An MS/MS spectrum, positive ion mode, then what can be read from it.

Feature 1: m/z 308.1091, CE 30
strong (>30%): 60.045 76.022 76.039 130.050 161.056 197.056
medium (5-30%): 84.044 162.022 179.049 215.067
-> Ion formula probably C10H18N3O8+. Observed at 9.7 min.
Assigned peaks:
- 60.045: C2H6NO+
- 76.039: C2H6NO2+
- 84.044: C4H6NO+
- 130.050: C5H8NO3+ (C5H10N2O5 lost)
- 161.056: C5H9N2O4+ (C5H9NO4 lost)
- 197.056: C8H9N2O4+ (C2H9NO4 lost)
- 215.067: C8H11N2O5+ (C2H7NO3 lost)

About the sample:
Sample origin: Arabidopsis thaliana
Acquired on: Thermo Q Exactive HF hybrid Orbitrap
Method: HILIC amide, positive mode
Material: plant tissue
Project: Arabidopsis Nit1 knockout metabolomics
Repository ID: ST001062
